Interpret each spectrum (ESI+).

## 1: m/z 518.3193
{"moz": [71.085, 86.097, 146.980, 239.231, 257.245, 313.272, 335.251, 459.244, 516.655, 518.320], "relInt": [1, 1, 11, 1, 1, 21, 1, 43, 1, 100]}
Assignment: Composition C24H50NNaO7P+; not identified further. Elutes at 1.5 min.

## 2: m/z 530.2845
{"moz": [103.038, 199.147, 203.175, 269.232, 389.268, 389.295, 444.204, 471.244, 518.318, 530.290], "relInt": [6, 4, 4, 4, 100, 5, 4, 15, 6, 99], "assignment": ["", "C15H19+", "", "", "C24H37O4+", "", "", "", "", "precursor"]}
Assignment: Ion formula probably C26H45NO8P+. Class: Glycerophospholipids. A better scan would help confirm this. Elutes at 1.5 min.

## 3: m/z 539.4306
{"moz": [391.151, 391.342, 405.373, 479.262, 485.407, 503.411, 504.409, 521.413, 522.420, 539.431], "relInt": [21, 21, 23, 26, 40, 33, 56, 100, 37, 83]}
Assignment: Ion formula probably C32H59O6+. A better scan would help confirm this. Elutes at 1.5 min.

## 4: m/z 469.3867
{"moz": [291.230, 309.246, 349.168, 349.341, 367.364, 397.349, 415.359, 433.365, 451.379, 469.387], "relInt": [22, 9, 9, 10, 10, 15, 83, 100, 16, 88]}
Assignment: Ion formula probably C28H53O5+. A better scan would help confirm this. Elutes at 1.5 min.

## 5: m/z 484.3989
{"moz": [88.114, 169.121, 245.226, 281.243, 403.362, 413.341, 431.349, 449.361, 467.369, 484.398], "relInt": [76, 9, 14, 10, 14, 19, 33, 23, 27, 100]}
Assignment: Ion formula probably C28H54NO5+. A better scan would help confirm this. Elutes at 1.5 min.

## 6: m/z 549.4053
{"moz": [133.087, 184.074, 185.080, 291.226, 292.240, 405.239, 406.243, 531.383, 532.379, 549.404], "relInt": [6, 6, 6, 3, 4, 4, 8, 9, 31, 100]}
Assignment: Unknown. Elutes at 1.5 min.

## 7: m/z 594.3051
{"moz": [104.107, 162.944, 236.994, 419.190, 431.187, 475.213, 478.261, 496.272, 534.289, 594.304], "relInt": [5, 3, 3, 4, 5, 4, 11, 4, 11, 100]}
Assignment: Mass differences fit C2H4O2 to 534.289. By mass alone: 104.107 C5H14NO+. Commonly read as 104.107 (choline), though other structures fit. Elutes at 1.5 min.

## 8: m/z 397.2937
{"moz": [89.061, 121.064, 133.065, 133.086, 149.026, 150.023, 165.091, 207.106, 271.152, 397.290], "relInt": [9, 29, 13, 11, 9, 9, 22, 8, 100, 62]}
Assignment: Ranked ion formulas (unconfirmed): C23H41O5+, score 0.60. If right, neutral C23H40O5, [M+H]+. If C23H41O5+: peaks explained: 271.152 C14H23O5+, 165.091 C10H13O2+, 133.065 C9H9O+, 121.064 C8H9O+. Elutes at 1.6 min.

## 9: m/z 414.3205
{"moz": [71.088, 89.061, 121.065, 133.085, 165.090, 209.116, 271.154, 291.231, 397.294, 414.321], "relInt": [5, 7, 22, 7, 20, 7, 100, 5, 96, 55], "assignment": ["", "", "C8H9O+", "", "C10H13O2+", "C12H17O3+", "C14H23O5+", "", "C23H41O5+ (loss of NH3)", "precursor"]}
Assignment: C23H44NO5+; most likely C23H40O5 as [M+NH4]+. No structure assigned. Elutes at 1.6 min.
Possible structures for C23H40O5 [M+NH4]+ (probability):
- 30% CCCCCCC(C)(C)c1ccc(OCCOCCOCCOCCO)cc1
- 70% none of these

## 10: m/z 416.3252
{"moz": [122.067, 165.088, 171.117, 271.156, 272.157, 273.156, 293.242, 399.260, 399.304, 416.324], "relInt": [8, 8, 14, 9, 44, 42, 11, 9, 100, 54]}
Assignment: Ion formula probably C23H44NO5+. The selected precursor is its M+2 isotope peak. Elutes at 1.6 min.

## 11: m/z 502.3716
{"moz": [89.061, 121.065, 133.085, 165.091, 247.204, 291.230, 359.207, 443.274, 485.347, 502.372], "relInt": [6, 7, 8, 8, 10, 15, 29, 11, 69, 100], "assignment": ["", "C8H9O+", "", "C10H13O2+", "C17H27O+", "", "C18H31O7+", "", "C27H49O7+ (loss of NH3)", "precursor"]}
Assignment: C27H52NO7+; most likely C27H48O7 as [M+NH4]+. No structure assigned. Class: Benzene and substituted derivatives. Elutes at 1.6 min.
Possible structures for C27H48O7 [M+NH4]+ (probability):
- 13% CCCCCCC(C)(C)c1ccc(OCCOCCOCCOCCOCCOCCO)cc1
- 12% CCCCCCCCCc1ccc(OCCOCCOCCOCCOCCOCCO)cc1
- 75% none of these

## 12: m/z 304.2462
{"moz": [55.057, 57.072, 69.072, 71.051, 83.085, 111.117, 113.059, 129.127, 199.170, 287.224], "relInt": [6, 1, 42, 3, 2, 93, 1, 2, 100, 30], "assignment": ["", "", "", "", "", "C8H15+", "", "", "C12H23O2+", ""]}
Assignment: Likely 2,2,4-Trimethyl-1,3-pentadienol diisobutyrate, CC(C)C(=O)OCC(C)(C)C(OC(=O)C(C)C)C(C)C (C16H30O4, [M+NH4]+). Class: Carboxylic acids and derivatives. Elutes at 1.6 min.
Possible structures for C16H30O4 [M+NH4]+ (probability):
- 89% 2,2,4-Trimethyl-1,3-pentadienol diisobutyrate, CC(C)C(=O)OCC(C)(C)C(OC(=O)C(C)C)C(C)C
- 11% none of these

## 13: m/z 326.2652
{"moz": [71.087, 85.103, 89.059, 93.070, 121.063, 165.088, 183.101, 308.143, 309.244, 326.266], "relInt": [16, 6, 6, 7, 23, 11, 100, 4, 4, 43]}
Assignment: By mass alone: 93.070 C7H9+, 89.059 C4H9O2+. Elutes at 1.6 min.

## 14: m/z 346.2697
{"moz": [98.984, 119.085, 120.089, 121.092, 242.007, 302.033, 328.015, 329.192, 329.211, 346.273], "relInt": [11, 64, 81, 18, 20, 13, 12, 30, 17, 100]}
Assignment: By mass alone: 119.085 C9H11+. Elutes at 1.6 min.

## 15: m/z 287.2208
{"moz": [55.056, 69.071, 81.072, 111.118, 184.171, 199.169], "relInt": [3, 63, 7, 100, 21, 91], "assignment": ["", "", "", "C8H15+", "", "C12H23O2+ (loss of C4H8O2)"]}
Assignment: Likely 2,2,4-Trimethyl-1,3-pentadienol diisobutyrate, CC(C)C(=O)OCC(C)(C)C(OC(=O)C(C)C)C(C)C (C16H30O4, [M+H]+). Class: Carboxylic acids and derivatives. Elutes at 1.7 min.
Possible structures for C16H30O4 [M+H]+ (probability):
- 78% 2,2,4-Trimethyl-1,3-pentadienol diisobutyrate, CC(C)C(=O)OCC(C)(C)C(OC(=O)C(C)C)C(C)C
- 6% 2,4,4-trimethylpentane-1,3-diyl bis(2-methylpropanoate), CC(C)C(=O)OCC(C)C(OC(=O)C(C)C)C(C)(C)C
- 4% (3-butanoyloxy-2,2,4-trimethylpentyl) butanoate, CCCC(=O)OCC(C)(C)C(OC(=O)CCC)C(C)C
- 12% none of these

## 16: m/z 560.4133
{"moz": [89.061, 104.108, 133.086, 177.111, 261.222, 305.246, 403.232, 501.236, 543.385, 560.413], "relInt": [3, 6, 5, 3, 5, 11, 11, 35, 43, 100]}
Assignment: Composition C30H58NO8+; not identified further. A better scan would help confirm this. Elutes at 1.7 min.

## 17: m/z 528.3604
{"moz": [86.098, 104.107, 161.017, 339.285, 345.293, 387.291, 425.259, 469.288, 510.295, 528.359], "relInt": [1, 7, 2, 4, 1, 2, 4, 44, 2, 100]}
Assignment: Mass differences fit C3H9N to 469.288. By mass alone: 104.107 C5H14NO+. Commonly read as 104.107 (choline), though other structures fit. Elutes at 1.8 min.

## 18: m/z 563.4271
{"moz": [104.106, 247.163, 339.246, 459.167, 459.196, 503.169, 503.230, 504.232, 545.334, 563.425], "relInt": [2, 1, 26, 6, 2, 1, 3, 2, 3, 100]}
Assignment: Ion formula probably C32H60NaO6+. This ion alone may not settle the call. Elutes at 1.8 min.

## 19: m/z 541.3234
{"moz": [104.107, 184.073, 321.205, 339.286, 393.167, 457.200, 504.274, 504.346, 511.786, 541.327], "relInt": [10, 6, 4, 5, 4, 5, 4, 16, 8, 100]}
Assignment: By mass alone: 104.107 C5H14NO+. Commonly read as 104.107 (choline), though other structures fit. Elutes at 1.8 min.

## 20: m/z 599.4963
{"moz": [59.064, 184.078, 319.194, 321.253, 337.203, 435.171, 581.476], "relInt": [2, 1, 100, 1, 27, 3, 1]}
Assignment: Ion formula probably C34H67N2O6+. This ion alone may not settle the call. Elutes at 1.8 min.

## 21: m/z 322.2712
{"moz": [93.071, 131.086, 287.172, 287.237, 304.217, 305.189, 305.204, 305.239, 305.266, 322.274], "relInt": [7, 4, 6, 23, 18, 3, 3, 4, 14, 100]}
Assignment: Ion formula probably C20H36NO2+. Elutes at 1.8 min.

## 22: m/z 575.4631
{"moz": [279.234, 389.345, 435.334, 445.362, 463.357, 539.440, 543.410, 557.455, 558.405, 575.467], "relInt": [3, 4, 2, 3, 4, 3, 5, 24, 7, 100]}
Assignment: Ion formula probably C36H63O5+. Elutes at 1.9 min.

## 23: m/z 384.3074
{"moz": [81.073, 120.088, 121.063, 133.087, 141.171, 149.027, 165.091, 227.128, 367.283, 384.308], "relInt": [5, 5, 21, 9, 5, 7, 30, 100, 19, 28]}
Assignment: Mass differences fit NH3 to 367.283. Ranked ion formulas (unconfirmed): C22H42NO4+, score 0.53. If C22H42NO4+: fragments: 367.283 C22H39O4+, 227.128 C12H19O4+, 165.091 C10H13O2+. Elutes at 1.9 min.

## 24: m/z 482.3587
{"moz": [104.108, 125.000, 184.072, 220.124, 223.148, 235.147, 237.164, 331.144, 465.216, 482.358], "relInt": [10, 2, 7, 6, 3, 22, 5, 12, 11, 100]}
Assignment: Composition C24H53NO6P+; not identified further. Elutes at 1.9 min.

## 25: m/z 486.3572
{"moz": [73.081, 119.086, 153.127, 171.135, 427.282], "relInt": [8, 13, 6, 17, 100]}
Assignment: By mass alone: 153.127 C10H17O+, 119.086 C9H11+. Ranked ion formulas (unconfirmed): C30H48NO4+, score 0.11. Elutes at 1.9 min.

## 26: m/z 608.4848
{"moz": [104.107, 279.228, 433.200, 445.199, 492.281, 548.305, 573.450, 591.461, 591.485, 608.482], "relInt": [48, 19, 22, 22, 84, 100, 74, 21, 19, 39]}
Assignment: Ion formula probably C36H66NO6+. Elutes at 2.0 min.

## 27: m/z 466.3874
{"moz": [224.150, 236.154, 279.229, 305.251, 385.346, 403.357, 413.336, 431.351, 449.363, 466.393], "relInt": [6, 10, 7, 8, 10, 100, 16, 43, 31, 9], "assignment": ["", "", "", "", "C27H45O+ (loss of CH7NO3)", "C27H47O2+ (loss of CH5NO2)", "", "C28H47O3+ (loss of H2O + NH3)", "C28H49O4+ (loss of NH3)", "precursor"]}
Assignment: Ion formula probably C28H52NO4+. A better scan would help confirm this. Elutes at 2.0 min.
Possible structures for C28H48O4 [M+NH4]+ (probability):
- 13% CC(C)CCCC(C)C1CCC2C(CC(=O)O)C(C3(C)CCC(O)CC3=O)CCC2(C)C1
- 87% none of these

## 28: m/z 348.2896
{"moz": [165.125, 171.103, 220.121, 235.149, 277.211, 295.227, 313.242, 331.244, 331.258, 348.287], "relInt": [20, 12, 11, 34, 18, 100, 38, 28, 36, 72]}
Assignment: Ion formula probably C22H38NO2+. A better scan would help confirm this. Elutes at 2.0 min.

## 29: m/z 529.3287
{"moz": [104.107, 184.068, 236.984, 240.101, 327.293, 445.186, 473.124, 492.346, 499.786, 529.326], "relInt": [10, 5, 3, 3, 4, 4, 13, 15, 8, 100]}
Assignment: By mass alone: 104.107 C5H14NO+. Commonly read as 104.107 (choline), though other structures fit. Elutes at 2.0 min.

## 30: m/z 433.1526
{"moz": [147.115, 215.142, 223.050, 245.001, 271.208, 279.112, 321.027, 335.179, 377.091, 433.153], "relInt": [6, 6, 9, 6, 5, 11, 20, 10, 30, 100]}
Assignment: Mass differences fit C4H8 to 377.091, H3PO4 to 335.179. Elutes at 2.1 min.

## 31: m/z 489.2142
{"moz": [117.013, 147.020, 175.013, 244.995, 254.978, 321.027, 335.180, 377.089, 433.152, 489.214], "relInt": [4, 15, 3, 7, 3, 47, 3, 96, 100, 48], "assignment": ["", "C5H8O3P+", "", "", "", "C11H15O7P2+", "", "C15H23O7P2+", "C19H31O7P2+ (loss of C4H8)", "precursor"]}
Assignment: Ion formula probably C23H39O7P2+. This ion alone may not settle the call. Elutes at 2.1 min.

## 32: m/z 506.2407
{"moz": [147.020, 223.051, 271.203, 279.114, 321.028, 335.175, 377.090, 433.153, 489.215, 506.241], "relInt": [10, 4, 4, 6, 41, 12, 100, 86, 68, 14], "assignment": ["C5H8O3P+", "", "", "C15H20O3P+", "C11H15O7P2+", "C12H33O6P2+", "C15H23O7P2+", "C19H31O7P2+ (loss of C4H11N)", "C23H39O7P2+ (loss of NH3)", "precursor"]}
Assignment: C23H42NO7P2+; most likely C23H38O7P2 as [M+NH4]+. No structure assigned. Elutes at 2.1 min.
Possible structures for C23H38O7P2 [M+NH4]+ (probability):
- 18% CC(C)(C)c1cc(C(C)(C)C)c(OP2OCC3(CO2)COP(=O)(O)OC3)c(C(C)(C)C)c1 (in silico)
- 82% none of these

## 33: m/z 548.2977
{"moz": [119.086, 133.065, 135.080, 235.147, 263.127, 307.117, 397.200, 411.179, 531.273, 548.298], "relInt": [57, 12, 3, 3, 19, 6, 17, 9, 100, 19], "assignment": ["C9H11+", "C9H9O+", "", "", "C15H19O4+", "C16H19O6+", "C24H29O5+", "C24H27O6+", "C33H39O6+ (loss of NH3)", "precursor"]}
Assignment: C33H42NO6+; most likely C33H38O6 as [M+NH4]+. No structure assigned. Elutes at 2.2 min.

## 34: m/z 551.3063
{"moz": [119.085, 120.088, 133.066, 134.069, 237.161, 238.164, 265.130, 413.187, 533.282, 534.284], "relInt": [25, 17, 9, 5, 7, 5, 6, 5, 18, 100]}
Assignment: Mass differences fit NH3 to 534.284. By mass alone: 119.085 C9H11+. Elutes at 2.2 min.

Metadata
Organism: Homo sapiens
Clinical group: metabolic syndrome
Time: visit 3
Material: plasma
Project: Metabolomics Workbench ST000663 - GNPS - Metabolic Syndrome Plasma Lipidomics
